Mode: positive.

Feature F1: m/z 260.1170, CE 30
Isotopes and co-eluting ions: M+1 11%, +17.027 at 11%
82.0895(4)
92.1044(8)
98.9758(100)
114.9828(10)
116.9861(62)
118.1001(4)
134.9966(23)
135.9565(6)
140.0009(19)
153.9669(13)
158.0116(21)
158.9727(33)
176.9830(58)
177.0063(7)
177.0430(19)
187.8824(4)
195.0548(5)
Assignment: Probably not a sample metabolite as such: calcium adduct ion, CaC10H22NO4+. Retention time: 0.1 min.

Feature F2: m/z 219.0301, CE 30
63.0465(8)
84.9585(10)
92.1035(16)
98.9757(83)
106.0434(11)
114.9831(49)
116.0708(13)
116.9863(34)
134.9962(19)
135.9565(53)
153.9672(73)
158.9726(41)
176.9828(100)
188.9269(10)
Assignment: Reads as inorganic or metal-containing ion. The spectrum may be mixed. Retention time: 0.0 min.

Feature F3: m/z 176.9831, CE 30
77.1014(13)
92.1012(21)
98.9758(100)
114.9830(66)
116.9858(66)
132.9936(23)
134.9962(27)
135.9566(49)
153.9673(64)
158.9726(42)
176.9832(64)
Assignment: Reads as inorganic or metal-containing ion. The spectrum may be mixed. Retention time: 0.1 min.

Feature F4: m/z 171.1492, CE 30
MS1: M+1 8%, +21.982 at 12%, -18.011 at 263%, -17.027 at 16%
72.0451(39) (C3H6NO+)
83.0860(13) (C6H11+)
89.0715(70) (C3H9N2O+)
117.1589(7)
117.8343(7)
118.8843(7)
171.1493(100) (precursor)
Assignment: Likely formula C9H18N2O ([M+H]+, ion C9H19N2O+). Retention time: 0.0 min.
Ranked candidates for C9H18N2O [M+H]+: 3-Cyclohexyl-1,1-dimethylurea, CN(C)C(=O)NC1CCCCC1 (14%); not listed (86%)

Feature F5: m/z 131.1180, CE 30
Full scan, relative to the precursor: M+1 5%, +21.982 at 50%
85.0656(2) (C5H9O+)
88.0762(7) (C4H10NO+)
89.0712(2) (C3H9N2O+)
113.1075(2) (C6H13N2+)
131.1179(100) (precursor)
Assignment: Likely formula C6H14N2O ([M+H]+, ion C6H15N2O+). Retention time: 0.1 min.

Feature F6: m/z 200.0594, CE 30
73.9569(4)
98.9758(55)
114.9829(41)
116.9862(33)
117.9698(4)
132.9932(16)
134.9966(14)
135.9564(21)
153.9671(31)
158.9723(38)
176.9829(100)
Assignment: Probably not a sample metabolite as such: calcium adduct ion, CaC8H13N2Na+. This scan alone may not settle the call. The spectrum may be mixed. Retention time: 0.1 min.

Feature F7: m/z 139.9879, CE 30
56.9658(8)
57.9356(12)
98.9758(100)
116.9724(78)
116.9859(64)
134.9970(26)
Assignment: Reads as inorganic or metal-containing ion. The spectrum may be mixed. Retention time: 0.1 min.

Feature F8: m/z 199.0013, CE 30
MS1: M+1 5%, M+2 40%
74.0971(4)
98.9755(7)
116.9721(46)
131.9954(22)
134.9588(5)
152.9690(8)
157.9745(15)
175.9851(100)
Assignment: Reads as inorganic or metal-containing ion. Retention time: 0.1 min.

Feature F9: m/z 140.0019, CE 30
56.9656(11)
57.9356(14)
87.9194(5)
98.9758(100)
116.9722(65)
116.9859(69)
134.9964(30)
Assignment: Reads as inorganic or metal-containing ion. The spectrum may be mixed. Retention time: 0.1 min.

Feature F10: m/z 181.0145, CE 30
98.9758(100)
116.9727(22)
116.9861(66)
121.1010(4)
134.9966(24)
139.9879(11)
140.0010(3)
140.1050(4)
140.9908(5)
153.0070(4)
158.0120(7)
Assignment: Reads as inorganic or metal-containing ion. The spectrum may be mixed. Retention time: 0.1 min.

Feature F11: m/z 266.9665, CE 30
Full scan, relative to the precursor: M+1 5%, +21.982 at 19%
81.9987(9)
92.1032(12)
98.9847(37) (H4O4P+)
129.9937(10)
140.9946(100) (C2H6O5P+)
168.9898(99) (C3H6O6P+)
Assignment: Tentatively 2,3-Bisphosphoglyceric acid, O=C(O)C(COP(=O)(O)O)OP(=O)(O)O (C3H8O10P2, [M+H]+). Likely class: Organic phosphonic acids and derivatives. Retention time: 0.0 min.
Ranked candidates for C3H8O10P2 [M+H]+: 2,3-Bisphosphoglyceric acid, O=C(O)C(COP(=O)(O)O)OP(=O)(O)O (57%); 1,3-Bisphosphoglyceric acid, O=C(OP(=O)(O)O)C(O)COP(=O)(O)O (9%); (1,2-dihydroxy-3-oxo-3-phosphonooxypropyl)phosphonic acid, O=C(OP(=O)(O)O)C(O)C(O)P(=O)(O)O (3%); not listed (31%)

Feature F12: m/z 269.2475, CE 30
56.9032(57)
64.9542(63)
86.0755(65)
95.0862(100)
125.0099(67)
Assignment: Best ion formula, uncertain: C17H33O2+. Much of the strong signal is not assigned to this ion. The spectrum may be mixed. Retention time: 0.1 min.

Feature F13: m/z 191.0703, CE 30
51.9823(5)
135.0803(12) (C9H11O+)
149.0232(100) (C8H5O3+)
152.0298(6)
182.0120(6)
Assignment: The ion is C11H11O3+. This scan alone may not settle the call. The spectrum may be mixed. Retention time: 0.1 min.
Ranked candidates for C11H12O4 [M+H-H2O]+: 2-propoxycarbonylbenzoic acid, CCCOC(=O)c1ccccc1C(=O)O (19%); not listed (81%)

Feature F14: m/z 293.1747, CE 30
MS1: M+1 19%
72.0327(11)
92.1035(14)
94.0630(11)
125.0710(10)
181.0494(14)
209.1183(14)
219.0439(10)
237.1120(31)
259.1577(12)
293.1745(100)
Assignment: Best ion formula, uncertain: C17H25O4+. Retention time: 0.0 min.

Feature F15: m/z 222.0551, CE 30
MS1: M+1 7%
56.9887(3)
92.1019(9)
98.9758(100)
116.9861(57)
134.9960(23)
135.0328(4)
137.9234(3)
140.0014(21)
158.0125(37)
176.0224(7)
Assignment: Probably not a sample metabolite as such: calcium adduct ion, CaC8H12N3O2+. Retention time: 0.1 min.

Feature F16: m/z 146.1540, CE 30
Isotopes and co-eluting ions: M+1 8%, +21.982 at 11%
58.0659(26) (C3H8N+)
63.0546(6)
70.0657(6) (C4H8N+)
72.0816(50) (C4H10N+)
86.0971(62) (C5H12N+)
100.1126(26) (C6H14N+)
104.1074(43) (C5H14NO+)
110.0971(8)
112.1121(13) (C7H14N+)
128.1072(46)
129.1385(10)
146.1540(100) (precursor)
Assignment: Likely formula C8H19NO ([M+H]+, ion C8H20NO+). Likely class: Organonitrogen compounds. Retention time: 0.1 min.

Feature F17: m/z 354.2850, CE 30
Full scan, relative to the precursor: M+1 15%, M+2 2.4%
59.0500(22) (C3H7O+)
92.1050(11)
101.0309(9)
103.0759(100) (C5H11O2+)
Assignment: Best ion formula, uncertain: C17H40NO6+. Retention time: 0.0 min.
Ranked candidates for C17H36O6 [M+NH4]+: COCCOCCOCCOCCOCCOCCCC(C)C (8%); CCCCCCOCCOCCOCCOCCOCCOC (4%); not listed (88%)

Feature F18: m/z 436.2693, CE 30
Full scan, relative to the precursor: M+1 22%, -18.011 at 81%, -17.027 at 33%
58.0530(15)
59.9798(13)
66.9742(13)
135.0804(68) (C9H11O+)
189.9659(15)
194.9332(16)
209.1171(100) (C12H17O3+)
Assignment: Likely CC(C)OCC(O)COc1ccc(C(C)(C)c2ccc(OCC(O)CO)cc2)cc1 (C24H34O6, [M+NH4]+). Likely class: Benzene and substituted derivatives. This scan alone may not settle the call. Retention time: 0.0 min.
Ranked candidates for C24H34O6 [M+NH4]+: CC(C)OCC(O)COc1ccc(C(C)(C)c2ccc(OCC(O)CO)cc2)cc1 (73%); not listed (27%)

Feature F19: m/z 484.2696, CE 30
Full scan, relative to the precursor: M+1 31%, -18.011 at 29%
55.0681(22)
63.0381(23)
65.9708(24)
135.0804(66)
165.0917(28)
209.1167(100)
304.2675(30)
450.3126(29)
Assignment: The ion is C28H38NO6+. This scan alone may not settle the call. Retention time: 0.1 min.

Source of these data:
Organism: Homo sapiens
Mass spectrometer: Thermo Q Exactive Orbitrap
Run details: method: lipidomics, positive mode; extract: MeOH:MeCN:H2O (5:3:2); material: cultured CD34+-derived reticulocytes
Dataset: Complete absence of GLUT1 does not impair human terminal erythroid differentiation
